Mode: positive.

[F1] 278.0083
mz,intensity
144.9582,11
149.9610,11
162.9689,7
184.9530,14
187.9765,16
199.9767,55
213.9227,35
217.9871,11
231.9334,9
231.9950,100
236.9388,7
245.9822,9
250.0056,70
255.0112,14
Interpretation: Likely inorganic or metal-containing ion. Elutes at 1.4 min.

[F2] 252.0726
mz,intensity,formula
127.0392,7,C6H7O3+
136.0619,16,C5H6N5+
162.0775,27,C7H8N5+ (loss of C2H2O4)
181.0974,2,
188.0568,9,C8H6N5O+ (loss of CH2O2 + H2O)
192.0516,17,C7H6N5O2+ (loss of C2H4O2)
206.0674,14,C8H8N5O2+ (loss of CH2O2)
220.9269,6,
220.9434,3,
220.9556,4,
220.9660,3,
220.9761,2,
234.0619,12,C9H8N5O3+ (loss of H2O)
252.0726,100,C9H10N5O4+ precursor
Interpretation: Tentatively 2-(9H-purin-6-ylamino)butanedioic acid, O=C(O)CC(Nc1ncnc2[nH]cnc12)C(=O)O (C9H9N5O4, [M+H]+). Class: Carboxylic acids and derivatives. Elutes at 1.5 min.
Ranked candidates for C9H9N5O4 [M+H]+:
  2-(9H-purin-6-ylamino)butanedioic acid, O=C(O)CC(Nc1ncnc2[nH]cnc12)C(=O)O (0.61)
  not listed (0.39)

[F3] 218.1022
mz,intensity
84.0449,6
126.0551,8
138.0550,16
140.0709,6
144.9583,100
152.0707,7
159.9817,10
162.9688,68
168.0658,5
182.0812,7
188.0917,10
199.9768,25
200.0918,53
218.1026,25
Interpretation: Composition C9H16NO5+; not identified further. This scan alone may not settle the call. Much of the strong signal is not assigned to this ion. Elutes at 1.5 min.

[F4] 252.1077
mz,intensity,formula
103.0393,13,C4H7O3+
127.0391,100,C6H7O3+
136.0618,16,
139.0387,6,C7H7O3+
162.0774,36,C6H12NO4+ (loss of C3H6O3)
181.0969,18,
188.0564,10,C7H10NO5+ (loss of C2H8O2)
192.0517,19,C6H10NO6+ (loss of C3H8O)
199.0606,7,C9H11O5+ (loss of 2 H2O + NH3)
206.0671,12,C7H12NO6+ (loss of C2H6O)
234.0623,11,
235.0813,11,C9H15O7+ (loss of NH3)
235.1076,17,
252.1080,10,C9H18NO7+ precursor
Interpretation: Best ion formula, uncertain: C9H18NO7+. Elutes at 1.5 min.

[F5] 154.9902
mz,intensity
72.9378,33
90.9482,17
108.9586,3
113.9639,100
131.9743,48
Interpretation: Likely inorganic or metal-containing ion. Elutes at 1.5 min.

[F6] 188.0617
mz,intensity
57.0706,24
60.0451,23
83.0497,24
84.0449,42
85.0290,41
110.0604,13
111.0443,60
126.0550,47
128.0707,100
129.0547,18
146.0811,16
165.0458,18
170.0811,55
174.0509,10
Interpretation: Low-mass fragments fit 128.0707 C6H10NO2+, 126.0550 C6H8NO2+, 111.0443 C6H7O2+, 110.0604 C6H8NO+. Elutes at 1.6 min.

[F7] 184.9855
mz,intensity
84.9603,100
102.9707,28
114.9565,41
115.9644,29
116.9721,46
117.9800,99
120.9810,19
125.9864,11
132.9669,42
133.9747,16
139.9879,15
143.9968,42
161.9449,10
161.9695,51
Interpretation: Likely inorganic or metal-containing ion. Elutes at 1.6 min.

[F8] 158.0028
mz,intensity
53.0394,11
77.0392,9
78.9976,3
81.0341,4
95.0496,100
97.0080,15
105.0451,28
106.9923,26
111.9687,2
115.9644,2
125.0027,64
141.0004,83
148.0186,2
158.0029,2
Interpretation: Low-mass fragments fit 77.0392 C6H5+. Elutes at 1.6 min.

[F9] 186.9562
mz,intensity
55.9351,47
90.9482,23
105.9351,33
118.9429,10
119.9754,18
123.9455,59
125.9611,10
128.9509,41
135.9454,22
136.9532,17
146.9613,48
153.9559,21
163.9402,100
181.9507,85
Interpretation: Likely inorganic or metal-containing ion. Elutes at 1.6 min.

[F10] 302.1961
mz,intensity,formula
70.0658,9,C4H8N+
72.0815,8,C4H10N+
74.0607,5,C3H8NO+
84.0813,6,C5H10N+
86.0970,49,C5H12N+
102.0917,85,C5H12NO+
123.1170,25,C9H15+
130.0862,8,C6H12NO2+
156.1133,9,
172.1081,22,
185.1649,13,
213.1594,8,
285.1915,5,
302.1958,100,C15H28NO5+ precursor
Interpretation: Best ion formula, uncertain: C15H28NO5+. Elutes at 1.6 min.
Ranked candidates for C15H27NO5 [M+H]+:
  CC1(C)CC(OC(=O)CCC(=O)O)CC(C)(C)N1CCO (0.17)
  CCON1C(C)(C)CC(OC(=O)CCC(=O)O)CC1(C)C (0.05)
  not listed (0.78)

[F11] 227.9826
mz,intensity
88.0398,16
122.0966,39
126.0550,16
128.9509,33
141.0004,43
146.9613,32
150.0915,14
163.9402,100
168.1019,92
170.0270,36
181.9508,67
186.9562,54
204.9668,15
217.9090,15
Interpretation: Likely inorganic or metal-containing ion. Elutes at 1.6 min.

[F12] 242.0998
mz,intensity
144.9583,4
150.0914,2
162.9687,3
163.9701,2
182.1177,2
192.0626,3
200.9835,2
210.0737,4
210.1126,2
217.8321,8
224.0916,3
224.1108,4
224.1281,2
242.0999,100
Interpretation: Likely formula C9H17NO5 ([M+Na]+, ion C9H17NNaO5+). Elutes at 1.6 min.

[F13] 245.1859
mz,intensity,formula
69.0704,3,C5H9+
72.0814,7,C4H10N+
83.0497,3,C5H7O+
83.0861,3,C6H11+
86.0970,3,C5H12N+
97.0653,4,C6H9O+
114.0916,35,C6H12NO+
132.1021,12,C6H14NO2+
149.1324,4,C11H17+ (loss of CH8N2O3)
222.0186,15,
227.1750,12,C12H23N2O2+ (loss of H2O)
228.1594,49,C12H22NO3+ (loss of NH3)
231.1584,5,
245.1859,100,C12H25N2O3+ precursor
Interpretation: [M+H]+ of C12H24N2O3; a weak lead is N-(6-aminohexanoyl)-6-aminohexanoic acid, NCCCCCC(=O)NCCCCCC(=O)O or something close to it. Elutes at 1.6 min.
Ranked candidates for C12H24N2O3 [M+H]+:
  N-(6-aminohexanoyl)-6-aminohexanoic acid, NCCCCCC(=O)NCCCCCC(=O)O (0.29)
  not listed (0.71)

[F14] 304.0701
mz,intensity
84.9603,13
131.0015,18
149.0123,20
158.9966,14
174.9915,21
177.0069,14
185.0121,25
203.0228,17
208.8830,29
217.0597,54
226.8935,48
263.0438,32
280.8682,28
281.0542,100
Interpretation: Likely metal adduct ion. Elutes at 1.7 min.

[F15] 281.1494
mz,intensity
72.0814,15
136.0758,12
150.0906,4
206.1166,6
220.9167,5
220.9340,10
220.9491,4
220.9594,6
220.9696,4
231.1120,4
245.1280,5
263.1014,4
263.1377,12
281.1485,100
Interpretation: Neutral losses: 2 H2O to 245.1280. Low-mass fragments fit 136.0758 C8H10NO+, 72.0814 C4H10N+. Possible markers: 136.0758 (tyrosine immonium). Elutes at 1.7 min.

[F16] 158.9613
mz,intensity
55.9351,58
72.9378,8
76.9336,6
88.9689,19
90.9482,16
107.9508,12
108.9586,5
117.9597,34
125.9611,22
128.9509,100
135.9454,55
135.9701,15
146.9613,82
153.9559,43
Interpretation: Likely inorganic or metal-containing ion. Elutes at 1.7 min.

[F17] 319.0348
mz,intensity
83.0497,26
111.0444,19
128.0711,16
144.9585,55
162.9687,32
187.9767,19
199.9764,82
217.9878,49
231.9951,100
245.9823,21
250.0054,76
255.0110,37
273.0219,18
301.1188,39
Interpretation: Low-mass fragments fit 128.0711 C6H10NO2+, 111.0444 C6H7O2+, 83.0497 C5H7O+. Elutes at 1.7 min.

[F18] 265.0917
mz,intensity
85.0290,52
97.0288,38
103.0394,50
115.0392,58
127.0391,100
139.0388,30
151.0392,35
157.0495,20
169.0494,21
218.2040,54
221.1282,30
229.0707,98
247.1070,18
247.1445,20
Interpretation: Neutral losses: 2 H2O to 229.0707, C6H10O5 to 103.0394, C6H12O6 to 85.0290. Low-mass fragments fit 127.0391 C6H7O3+, 115.0392 C5H7O3+, 103.0394 C4H7O3+, 97.0288 C5H5O2+, 85.0290 C4H5O2+. Elutes at 1.7 min.

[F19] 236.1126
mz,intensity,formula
84.0449,16,C4H6NO+
111.0442,12,C6H7O2+
121.0762,60,
126.0551,56,C6H8NO2+
138.0550,100,C7H8NO2+ (loss of C2H10O4)
144.0656,33,C6H10NO3+ (loss of C3H8O3)
168.0656,29,C8H10NO3+ (loss of CH8O3)
186.0759,41,C8H12NO4+ (loss of CH6O2)
201.0759,38,C9H13O5+ (loss of H2O + NH3)
204.0866,60,C8H14NO5+ (loss of CH4O)
218.0817,18,
218.1008,14,
218.1174,22,
236.1123,37,C9H18NO6+ precursor
Interpretation: Likely formula C9H17NO6 ([M+H]+, ion C9H18NO6+). Elutes at 1.7 min.

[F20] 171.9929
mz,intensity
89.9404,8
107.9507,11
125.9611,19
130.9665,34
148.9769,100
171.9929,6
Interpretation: Likely inorganic or metal-containing ion. Elutes at 1.7 min.

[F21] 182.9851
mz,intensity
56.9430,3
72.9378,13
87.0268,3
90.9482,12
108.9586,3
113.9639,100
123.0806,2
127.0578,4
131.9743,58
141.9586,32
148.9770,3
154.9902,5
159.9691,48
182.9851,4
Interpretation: Likely inorganic or metal-containing ion. Elutes at 1.7 min.

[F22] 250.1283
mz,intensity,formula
84.0449,23,C4H6NO+
110.0604,15,C6H8NO+
120.0809,20,C8H10N+
126.0551,49,C6H8NO2+
128.0708,30,C6H10NO2+
138.0550,90,C7H8NO2+
140.0706,16,C7H10NO2+
158.0812,13,C7H12NO3+ (loss of C3H8O3)
168.0656,35,C8H10NO3+ (loss of C2H10O3)
182.0812,40,C9H12NO3+ (loss of CH8O3)
200.0918,61,C9H14NO4+ (loss of CH6O2)
218.1022,100,C9H16NO5+ (loss of CH4O)
232.0971,15,
250.1277,64,C10H20NO6+ precursor
Interpretation: Likely formula C10H19NO6 ([M+H]+, ion C10H20NO6+). Class: Organooxygen compounds. Elutes at 1.7 min.

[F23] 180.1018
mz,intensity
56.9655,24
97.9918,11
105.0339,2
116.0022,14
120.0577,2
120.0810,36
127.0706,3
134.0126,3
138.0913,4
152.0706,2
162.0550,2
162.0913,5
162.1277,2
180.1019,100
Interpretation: Composition C10H14NO2+; not identified further. Elutes at 1.7 min.

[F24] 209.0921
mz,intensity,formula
57.0706,7,C4H9+
94.0656,31,C6H8N+
136.0758,12,C8H10NO+ (loss of C2H3NO2)
144.9584,8,
146.0600,14,C9H8NO+ (loss of CH5NO2)
150.0549,9,C8H8NO2+ (loss of C2H5NO)
163.0867,7,C9H11N2O+ (loss of CH2O2)
167.0815,33,C8H11N2O2+ (loss of C2H2O)
167.9742,9,
174.0544,8,C10H8NO2+ (loss of H2O + NH3)
177.0411,7,
192.0655,27,C10H10NO3+ (loss of NH3)
195.0765,12,C9H11N2O3+ (loss of CH2)
209.0919,100,C10H13N2O3+ precursor
Interpretation: [M+H]+ of C10H12N2O3; probably Kynurenine, Nc1ccccc1C(=O)CC(N)C(=O)O or a near isomer. Elutes at 1.8 min.
Ranked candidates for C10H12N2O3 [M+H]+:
  Kynurenine, Nc1ccccc1C(=O)CC(N)C(=O)O (0.18)
  not listed (0.82)

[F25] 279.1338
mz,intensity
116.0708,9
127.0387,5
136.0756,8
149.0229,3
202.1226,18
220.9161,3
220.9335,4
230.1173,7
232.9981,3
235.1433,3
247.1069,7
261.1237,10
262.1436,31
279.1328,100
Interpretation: Neutral losses: H2O to 261.1237. Low-mass fragments fit 136.0756 C8H10NO+, 127.0387 C6H7O3+, 116.0708 C5H10NO2+. Possible markers: 136.0756 (tyrosine immonium). Elutes at 1.8 min.

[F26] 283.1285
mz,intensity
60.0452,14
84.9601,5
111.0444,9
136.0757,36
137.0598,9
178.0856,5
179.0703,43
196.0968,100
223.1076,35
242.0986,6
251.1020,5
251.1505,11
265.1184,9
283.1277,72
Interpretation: Neutral losses: C2H4O2 to 223.1076. Ranked ion formulas (unconfirmed): C13H19N2O5+ (score 0.94, explains 59%). If right, neutral C13H18N2O5, [M+H]+. Assuming C13H19N2O5+: main product ions: 265.1184 C13H17N2O4+, 223.1076 C11H15N2O3+, 196.0968 C10H14NO3+, 179.0703 C10H11O3+, 137.0598 C8H9O2+, 136.0757 C8H10NO+, 111.0444 C6H7O2+, 60.0452 C2H6NO+. Elutes at 1.8 min.

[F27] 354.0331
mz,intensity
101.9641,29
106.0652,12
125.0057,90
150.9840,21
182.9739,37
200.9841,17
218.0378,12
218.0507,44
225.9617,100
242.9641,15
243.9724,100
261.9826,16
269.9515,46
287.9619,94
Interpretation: Likely inorganic or metal-containing ion. Elutes at 1.8 min.

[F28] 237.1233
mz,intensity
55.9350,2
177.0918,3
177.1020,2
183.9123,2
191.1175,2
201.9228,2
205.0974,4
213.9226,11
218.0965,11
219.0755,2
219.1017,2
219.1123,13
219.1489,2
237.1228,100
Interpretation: Best ion formula, uncertain: C12H17N2O3+. Elutes at 1.8 min.

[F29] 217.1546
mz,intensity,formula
86.0970,100,C5H12N+
95.0495,19,C6H7O+
96.0529,20,
97.0652,25,C6H9O+
97.1016,20,C7H13+
104.0711,16,C4H10NO2+
111.0444,15,C6H7O2+
121.1013,30,C9H13+ (loss of CH8N2O3)
125.0962,19,C8H13O+ (loss of C2H8N2O2)
139.1117,36,C9H15O+ (loss of CH6N2O2)
142.9963,43,
143.9996,68,
160.0231,37,
161.0263,63,
Interpretation: Best ion formula, uncertain: C10H21N2O3+. Elutes at 1.8 min.

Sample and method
Source given for the study: environmental samples
Study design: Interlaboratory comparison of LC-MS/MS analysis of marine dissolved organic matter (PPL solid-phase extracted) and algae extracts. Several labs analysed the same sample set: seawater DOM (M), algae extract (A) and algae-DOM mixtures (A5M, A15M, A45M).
This injection: material: marine dissolved organic matter, PPL extract; method: laboratory 8; extract: PPL solid-phase extraction
Data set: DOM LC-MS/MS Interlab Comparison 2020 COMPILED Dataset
